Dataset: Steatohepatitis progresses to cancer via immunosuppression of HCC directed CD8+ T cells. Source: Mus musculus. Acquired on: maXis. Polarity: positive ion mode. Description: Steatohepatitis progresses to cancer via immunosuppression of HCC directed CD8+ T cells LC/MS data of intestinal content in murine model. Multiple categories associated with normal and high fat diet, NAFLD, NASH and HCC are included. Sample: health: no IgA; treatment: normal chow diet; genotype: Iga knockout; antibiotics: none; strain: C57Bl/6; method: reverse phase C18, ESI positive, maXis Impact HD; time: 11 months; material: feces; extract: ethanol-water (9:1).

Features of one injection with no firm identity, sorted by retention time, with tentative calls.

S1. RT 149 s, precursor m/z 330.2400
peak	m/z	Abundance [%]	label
1	199.1446	100	C10H19N2O2+
2	171.1495	76	C9H19N2O+
3	330.2365	28	C16H32N3O4+ precursor
4	213.1615	27
5	86.0946	26
6	231.1718	17	C14H21N3+•
7	200.1477	15
8	185.1647	14	C10H21N2O+
9	217.1546	10	C10H21N2O3+
10	201.1275	8	C14H17O+
11	232.1752	6
12	110.0691	5
13	173.1302	5
14	120.0817	5
15	132.1035	5
16	322.6973	4
17	328.1769	4
18	312.2256	4
19	186.1690	4
20	328.2161	3
21	313.1378	3
22	311.1231	3
23	215.1188	3
24	255.1562	3
Ion C16H32N3O4+, likely [M+H]+ of C16H31N3O4; structure open. This scan alone may not settle the call. (p = 0.92).
Structure candidates for C16H31N3O4 [M+H]+, most likely first: 0.07 Ile-Val-Val, CCC(C)C(N)C(=O)NC(C(=O)NC(C(=O)O)C(C)C)C(C)C | 0.05 Leu-Val-Val, CC(C)CC(N)C(=O)NC(C(=O)NC(C(=O)O)C(C)C)C(C)C | 0.88 other

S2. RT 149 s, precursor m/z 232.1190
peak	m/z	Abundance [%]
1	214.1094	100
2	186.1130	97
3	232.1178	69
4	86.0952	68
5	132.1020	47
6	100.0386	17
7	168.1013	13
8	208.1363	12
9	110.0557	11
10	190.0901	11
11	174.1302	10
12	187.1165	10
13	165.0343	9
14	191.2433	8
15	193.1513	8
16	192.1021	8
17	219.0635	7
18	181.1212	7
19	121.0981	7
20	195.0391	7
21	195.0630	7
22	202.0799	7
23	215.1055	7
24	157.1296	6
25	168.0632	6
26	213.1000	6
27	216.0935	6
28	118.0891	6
Ion C10H18NO5+, likely [M+H]+ of C10H17NO5; structure open.

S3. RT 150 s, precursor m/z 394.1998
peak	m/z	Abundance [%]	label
1	120.0798	100	C8H10N+
2	86.0937	77
3	277.1174	74	C14H17N2O4+
4	392.1833	73
5	201.1250	72	C12H15N3+•
6	394.1982	69	C19H28N3O6+ precursor
7	136.0733	65
8	229.1193	65	C10H17N2O4+
9	263.1388	57	C14H19N2O3+
10	392.2148	55
11	277.1537	55	C15H21N2O3+
12	116.0719	51
13	84.0774	48
14	129.1032	48
15	166.0851	46	C9H12NO2+
16	249.1585	41	C14H21N2O2+
17	295.1242	31
18	143.1183	27	C7H15N2O+
19	261.0935	25
20	171.1133	24	C8H15N2O2+
21	183.1140	24
22	121.0856	22
23	261.1226	21	C14H17N2O3+
24	281.1119	21	C13H17N2O5+
25	387.8828	21
26	231.1090	20
27	110.0692	20
28	233.1293	18	C13H17N2O2+
Likely Glu-Val-Phe, CC(C)C(NC(=O)C(N)CCC(=O)O)C(=O)NC(Cc1ccccc1)C(=O)O or a close isomer (C19H27N3O6, [M+H]+). This scan alone may not settle the call. (p = 0.87)
